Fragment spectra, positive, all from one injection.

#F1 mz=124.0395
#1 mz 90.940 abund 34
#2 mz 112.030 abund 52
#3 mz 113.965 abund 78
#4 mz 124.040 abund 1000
Ion formula probably C6H6NO2+. Elutes at 4.1 min.

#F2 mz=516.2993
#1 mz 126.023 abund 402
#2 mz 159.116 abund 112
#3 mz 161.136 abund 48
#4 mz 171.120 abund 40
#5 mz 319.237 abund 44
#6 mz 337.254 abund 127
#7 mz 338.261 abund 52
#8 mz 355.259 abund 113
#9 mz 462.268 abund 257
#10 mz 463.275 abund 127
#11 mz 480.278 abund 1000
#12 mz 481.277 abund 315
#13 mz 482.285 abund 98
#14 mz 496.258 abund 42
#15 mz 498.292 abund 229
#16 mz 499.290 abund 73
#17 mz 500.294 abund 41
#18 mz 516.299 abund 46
Tentatively taurohyocholic acid, CC(CCC(=O)NCCS(=O)(=O)O)C1CCC2C3C(O)C(O)C4CC(O)CCC4(C)C3CCC12C (C26H45NO7S, [M+H]+). Class: Steroids and steroid derivatives. Confidence 0.55. Elutes at 4.1 min.
Peak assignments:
- 126.023: C2H8NO3S+
- 161.136: C9H21S+
- 171.120: C10H19S+
- 337.254: C24H33O+
- 462.268: C26H40NO4S+
- 463.275: C23H43O7S+
- 480.278: C26H42NO5S+
- 516.299: precursor
Candidates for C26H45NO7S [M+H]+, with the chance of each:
- taurohyocholic acid, CC(CCC(=O)NCCS(=O)(=O)O)C1CCC2C3C(O)C(O)C4CC(O)CCC4(C)C3CCC12C: 55%
- CC(CCC(=O)NCCS(=O)(=O)O)C1CCC2C3CC(O)C4CC(O)CCC4(C)C3CC(O)C12C: 7%
- CC(CCC(=O)NCCS(=O)(=O)O)C1CCC2C3(O)CCC4CC(O)CCC4(C)C3CC(O)C12C: 5%
- something else: 33%

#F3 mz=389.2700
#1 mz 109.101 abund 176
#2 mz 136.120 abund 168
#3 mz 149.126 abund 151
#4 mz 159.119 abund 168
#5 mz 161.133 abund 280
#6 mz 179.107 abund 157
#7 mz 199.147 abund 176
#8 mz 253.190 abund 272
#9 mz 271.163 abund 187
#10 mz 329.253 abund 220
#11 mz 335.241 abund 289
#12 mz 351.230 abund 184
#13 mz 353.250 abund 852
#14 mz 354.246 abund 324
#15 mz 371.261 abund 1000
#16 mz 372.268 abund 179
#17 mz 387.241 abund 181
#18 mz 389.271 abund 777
Ion formula probably C24H37O4+. Elutes at 4.2 min.

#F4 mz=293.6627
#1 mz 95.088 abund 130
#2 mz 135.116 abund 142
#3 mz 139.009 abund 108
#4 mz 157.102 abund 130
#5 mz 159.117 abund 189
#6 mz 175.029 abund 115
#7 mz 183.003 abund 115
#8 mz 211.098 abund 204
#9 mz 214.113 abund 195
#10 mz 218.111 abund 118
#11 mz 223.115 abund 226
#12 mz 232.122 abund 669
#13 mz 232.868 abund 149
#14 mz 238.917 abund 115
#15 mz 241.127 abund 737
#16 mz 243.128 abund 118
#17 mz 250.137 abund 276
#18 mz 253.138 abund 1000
Unknown. Elutes at 4.2 min.

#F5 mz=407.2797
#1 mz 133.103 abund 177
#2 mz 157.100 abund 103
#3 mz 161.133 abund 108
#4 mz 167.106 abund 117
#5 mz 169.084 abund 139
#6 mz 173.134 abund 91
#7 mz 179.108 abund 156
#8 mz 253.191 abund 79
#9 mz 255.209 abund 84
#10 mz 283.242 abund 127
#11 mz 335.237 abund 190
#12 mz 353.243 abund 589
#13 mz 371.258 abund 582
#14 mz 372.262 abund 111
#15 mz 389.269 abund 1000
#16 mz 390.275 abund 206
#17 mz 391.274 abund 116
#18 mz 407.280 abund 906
Ion C24H39O5+, likely [M+H]+ of C24H38O5; structure open. Elutes at 4.2 min.

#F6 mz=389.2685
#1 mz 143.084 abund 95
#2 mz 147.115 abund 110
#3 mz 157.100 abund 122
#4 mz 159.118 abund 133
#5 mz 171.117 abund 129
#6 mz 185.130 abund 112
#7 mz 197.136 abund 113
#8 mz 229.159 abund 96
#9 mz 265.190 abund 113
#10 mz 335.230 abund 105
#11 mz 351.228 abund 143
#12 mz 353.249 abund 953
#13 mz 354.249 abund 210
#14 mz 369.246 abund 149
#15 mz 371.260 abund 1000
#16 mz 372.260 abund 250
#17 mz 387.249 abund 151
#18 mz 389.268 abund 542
Ion C24H37O4+, likely [M+H]+ of C24H36O4; structure open. A better scan would help confirm this. Confidence 0.84. Elutes at 4.2 min.
Peak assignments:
- 159.118: C12H15+
- 171.117: C13H15+
- 229.159: C16H21O+
- 353.249: C24H33O2+
- 371.260: C24H35O3+
- 389.268: precursor
Candidates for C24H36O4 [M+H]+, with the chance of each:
- 3,12-Diketocholanic acid, CC(CCC(=O)O)C1CCC2C3CCC4CC(=O)CCC4(C)C3CC(=O)C12C: 30%
- 3beta-Hydroxy-11-oxo-5beta-chol-8-en-24-oic Acid, CC(CCC(=O)O)C1CCC2C3=C(C(=O)CC21C)C1(C)CCC(O)CC1CC3: 4%
- 7alpha-hydroxy-3-oxochol-4-en-24-oate, CC(CCC(=O)O)C1CCC2C3C(O)CC4=CC(=O)CCC4(C)C3CCC12C: 3%
- 3,7-Diketocholanic acid, CC(CCC(=O)O)C1CCC2C3C(=O)CC4CC(=O)CCC4(C)C3CCC12C: 3%
- something else: 60%

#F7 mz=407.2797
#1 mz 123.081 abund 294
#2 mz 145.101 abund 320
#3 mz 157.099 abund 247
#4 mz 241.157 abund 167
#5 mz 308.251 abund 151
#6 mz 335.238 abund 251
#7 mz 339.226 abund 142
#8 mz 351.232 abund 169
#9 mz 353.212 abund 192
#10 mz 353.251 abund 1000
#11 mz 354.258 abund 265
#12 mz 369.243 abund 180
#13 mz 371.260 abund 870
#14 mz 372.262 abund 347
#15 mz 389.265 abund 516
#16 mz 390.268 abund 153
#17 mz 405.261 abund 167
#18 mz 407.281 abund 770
Ion C24H39O5+, likely [M+H]+ of C24H38O5; structure open. Elutes at 4.3 min.

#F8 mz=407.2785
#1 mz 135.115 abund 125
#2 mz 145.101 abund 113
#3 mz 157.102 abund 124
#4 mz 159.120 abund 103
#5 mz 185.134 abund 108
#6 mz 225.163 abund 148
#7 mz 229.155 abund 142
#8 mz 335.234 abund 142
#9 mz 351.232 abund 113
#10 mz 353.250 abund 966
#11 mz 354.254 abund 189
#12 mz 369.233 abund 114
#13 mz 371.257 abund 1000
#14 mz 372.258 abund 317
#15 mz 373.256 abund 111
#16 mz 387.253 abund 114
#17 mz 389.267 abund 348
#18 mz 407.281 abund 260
The ion is C24H39O5+. A better scan would help confirm this. Elutes at 4.3 min.

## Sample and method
Organism: Mus musculus
Instrument: maXis
Study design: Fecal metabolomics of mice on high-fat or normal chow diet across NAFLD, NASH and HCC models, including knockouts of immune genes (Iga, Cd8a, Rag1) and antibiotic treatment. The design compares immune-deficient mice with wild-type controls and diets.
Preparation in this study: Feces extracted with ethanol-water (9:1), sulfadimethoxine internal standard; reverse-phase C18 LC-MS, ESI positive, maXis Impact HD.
This injection: method: reverse phase C18, ESI positive, maXis Impact HD; time: 11 months; treatment: high-fat diet; genotype: wild type; health: NASH, obesity, HCC; strain: C57Bl/6; material: feces; extract: ethanol-water (9:1); antibiotics: none
Study: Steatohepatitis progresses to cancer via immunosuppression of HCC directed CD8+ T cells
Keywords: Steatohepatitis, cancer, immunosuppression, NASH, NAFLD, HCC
